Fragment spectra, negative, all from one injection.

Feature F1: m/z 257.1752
195.1752 10 C13H23O- (CH2O3 lost)
239.1650 24 C14H23O3- (H2O lost)
257.1755 100 C14H25O4- precursor
-> [M-H]- of C14H26O4; a weak lead is Tetradecanedioic acid, O=C(O)CCCCCCCCCCCCC(=O)O or something close to it. Estimated probability 0.65.
Ranked candidates for C14H26O4 [M-H]-: 0.65 Tetradecanedioic acid, O=C(O)CCCCCCCCCCCCC(=O)O; 0.04 3,8-dimethyldodecanedioic acid, CC(CCCCC(C)CC(=O)O)CCCC(=O)O; 0.31 not listed

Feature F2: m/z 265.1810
79.9580 16
112.9856 8
134.1345 4
181.0776 4
183.1392 100 C11H19O2- (C5H6O lost)
221.1548 5 C14H21O2- (C2H4O lost)
226.0406 4
233.1040 5
244.9845 5
265.1807 5 C16H25O3- precursor
-> Ion formula probably C16H25O3-. Estimated probability 0.78.

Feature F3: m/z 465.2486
75.0089 4 C2H3O3-
85.0300 1 C4H5O2-
113.0243 4 C5H5O3-
150.0722 1
237.9481 1
417.0164 1
447.2365 2 C25H35O7- (H2O lost)
465.2487 100 C25H37O8- precursor
-> [M-H]- of C25H38O8; a weak lead is Androsterone glucuronide, CC12CCC3C(CCC4CC(OC5OC(C(=O)O)C(O)C(O)C5O)CCC43C)C1CCC2=O or something close to it. Likely class: Steroids and steroid derivatives. Estimated probability 0.60.
Ranked candidates for C25H38O8 [M-H]-: 0.60 Androsterone glucuronide, CC12CCC3C(CCC4CC(OC5OC(C(=O)O)C(O)C(O)C5O)CCC43C)C1CCC2=O; 0.17 5alpha-dihydrotestosterone 17-O-(beta-glucuronate), CC12CCC(=O)CC1CCC1C2CCC2(C)C(OC3OC(C(=O)O)C(O)C(O)C3O)CCC12; 0.23 not listed

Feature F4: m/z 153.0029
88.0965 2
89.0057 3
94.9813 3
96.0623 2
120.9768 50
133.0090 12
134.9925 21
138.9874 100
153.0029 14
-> Likely inorganic or metal-containing ion. Estimated probability 0.80.

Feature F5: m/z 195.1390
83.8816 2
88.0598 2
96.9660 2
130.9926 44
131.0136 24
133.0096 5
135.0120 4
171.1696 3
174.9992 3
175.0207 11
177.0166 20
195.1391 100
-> Ion formula probably C12H19O2-.

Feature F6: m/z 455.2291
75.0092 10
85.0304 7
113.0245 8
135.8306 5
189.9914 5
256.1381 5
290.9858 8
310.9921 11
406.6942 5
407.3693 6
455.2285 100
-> Ion formula probably C23H35O9-.

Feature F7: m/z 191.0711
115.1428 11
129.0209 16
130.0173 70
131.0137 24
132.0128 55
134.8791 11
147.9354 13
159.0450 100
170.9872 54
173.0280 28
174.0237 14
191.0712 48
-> Ion C11H11O3-, likely [M-H]- of C11H12O3; structure open. Some main peaks are unassigned, so the spectrum may be mixed.

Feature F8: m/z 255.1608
111.0817 3 C7H11O- (C7H12O3 lost)
123.0818 1
193.1600 11 C13H21O- (CH2O3 lost)
211.1709 3 C13H23O2- (CO2 lost)
237.1501 34 C14H21O3- (H2O lost)
255.1607 100 C14H23O4- precursor
-> Ion C14H23O4-, likely [M-H]- of C14H24O4; structure open. Estimated probability 0.99.

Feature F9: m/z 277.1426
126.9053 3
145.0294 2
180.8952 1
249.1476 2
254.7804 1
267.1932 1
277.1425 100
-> Ion formula probably C14H22NaO4-. Another ion of the same compound would help confirm this.

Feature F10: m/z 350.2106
78.9595 100 O3P-
90.9770 1
96.9706 1
143.9544 1
190.8224 1
264.9534 1
327.3741 1
-> Tentatively the lipid SPBP 16:1;O2 (C16H34NO5P, [M-H]-). Estimated probability 0.57.

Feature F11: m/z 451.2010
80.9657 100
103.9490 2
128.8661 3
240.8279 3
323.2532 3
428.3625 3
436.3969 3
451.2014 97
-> Tentative formulas, best first: C20H37O7P2- (50% of fragment height). Top candidate: [M-H]- of C20H38O7P2.

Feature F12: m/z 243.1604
83.0430 1
96.0329 1
181.1600 9 C12H21O- (CH2O3 lost)
225.1500 40 C13H21O3- (H2O lost)
243.1605 100 C13H23O4- precursor
-> [M-H]- of C13H24O4; a weak lead is Brassylic acid, O=C(O)CCCCCCCCCCCC(=O)O or something close to it. Estimated probability 0.52.
Ranked candidates for C13H24O4 [M-H]-: 0.48 Brassylic acid, O=C(O)CCCCCCCCCCCC(=O)O; 0.52 not listed

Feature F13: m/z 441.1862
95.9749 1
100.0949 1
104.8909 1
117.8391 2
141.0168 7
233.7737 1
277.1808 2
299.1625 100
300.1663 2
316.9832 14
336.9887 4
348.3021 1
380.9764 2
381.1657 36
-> Tentative formulas, best first: C20H29N2O9- (53% of fragment height). Neutral losses: C2H4O2 to 381.1657.

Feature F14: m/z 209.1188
96.9612 1
145.0084 1
165.1287 100 C11H17O- (CO2 lost)
209.1188 100 C12H17O3- precursor
-> Ion C12H17O3-, likely [M-H]- of C12H18O3; structure open. Estimated probability 0.78.
Ranked candidates for C12H18O3 [M-H]-: 0.09 4-hydroxy-6-heptylpyran-2-one, CCCCCCCc1cc(O)cc(=O)o1; 0.05 3-[(E)-oct-1-enyl]oxolane-2,5-dione, CCCCCCC=CC1CC(=O)OC1=O; 0.86 not listed

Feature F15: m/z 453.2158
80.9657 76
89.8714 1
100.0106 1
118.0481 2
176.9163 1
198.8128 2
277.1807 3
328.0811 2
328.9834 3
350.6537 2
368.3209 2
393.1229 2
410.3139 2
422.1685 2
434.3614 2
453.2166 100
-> Tentative formulas, best first: C20H39O7P2- (38% of fragment height).

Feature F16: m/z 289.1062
126.9054 3
191.1057 6 C10H16NaO2- (C4H2O3 lost)
245.1163 100 C13H18NaO3- (CO2 lost)
289.1062 34 C14H18NaO5- precursor
-> Ion formula probably C14H18NaO5-. Another ion of the same compound would help confirm this. Estimated probability 0.62.

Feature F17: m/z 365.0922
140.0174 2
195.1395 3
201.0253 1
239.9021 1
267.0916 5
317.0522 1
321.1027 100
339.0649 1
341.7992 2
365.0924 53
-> Tentative formulas, best first: C15H17N4O5S- (69% of fragment height); C14H21O9S- (71% of fragment height). Neutral losses: CO2 to 321.1027.

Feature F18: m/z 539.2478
85.0300 4 C4H5O2-
87.0091 1
89.0249 5 C3H5O3-
101.0247 5 C4H5O3-
103.0042 10 C3H3O4-
113.0244 28 C5H5O3-
131.0348 13 C5H7O4-
133.0141 4
157.0140 2
163.0247 3
175.0249 11 C6H7O6-
177.0918 4
185.1185 1
193.0351 100 C6H9O7-
217.0026 8
345.2070 4
374.9916 10
539.2491 58 C27H39O11- precursor
-> Ion C27H39O11-, likely [M-H]- of C27H40O11; structure open. Estimated probability 0.89.

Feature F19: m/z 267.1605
79.9581 1
179.1445 20 C12H19O- (C3H4O3 lost)
223.1344 100 C13H19O3- (C2H4O lost)
223.1706 6 C14H23O2- (CO2 lost)
267.1605 8 C15H23O4- precursor
-> Ion C15H23O4-, likely [M-H]- of C15H24O4; structure open. Estimated probability 0.89.
Ranked candidates for C15H24O4 [M-H]-: 0.22 CC1CC2OC(=O)C(C)C2CC2(C)C(O)CC(O)C12; 0.78 not listed

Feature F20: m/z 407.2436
86.0462 1
91.9577 2
177.1005 2
190.9940 2
254.0128 2
306.0768 2
333.2073 17 C20H29O4- (C3H6O2 lost)
342.9797 2
366.9794 4
376.1313 2
407.2439 100 C23H35O6- precursor
-> Ion formula probably C23H35O6-. Estimated probability 0.89.

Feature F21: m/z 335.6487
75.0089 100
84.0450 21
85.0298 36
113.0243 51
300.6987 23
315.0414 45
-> No annotation.

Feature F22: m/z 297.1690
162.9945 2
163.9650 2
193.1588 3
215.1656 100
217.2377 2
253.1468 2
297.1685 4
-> Tentative formulas, best first: C16H25O5- (67% of fragment height).

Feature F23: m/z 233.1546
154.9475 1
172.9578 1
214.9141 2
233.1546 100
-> Ion formula probably C15H21O2-. This spectrum alone may not be enough to confirm it.

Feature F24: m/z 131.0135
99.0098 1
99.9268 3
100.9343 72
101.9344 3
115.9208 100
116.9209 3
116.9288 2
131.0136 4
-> Likely inorganic or metal-containing ion. Estimated probability 0.80.

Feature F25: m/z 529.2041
87.0093 1
159.0296 1
187.9674 1
262.7540 1
268.9308 1
285.1856 1
287.2014 13 C19H27O2-
341.1731 1
353.1735 1
396.1908 1
468.2132 4
485.2148 38 C25H34NaO8- (CO2 lost)
486.2184 4
529.2048 100 C26H34NaO10- precursor
-> Ion C26H34NaO10-, likely [M+Na-2H]- of C26H36O10; structure open. Another ion of the same compound would help confirm this. Estimated probability 0.89.
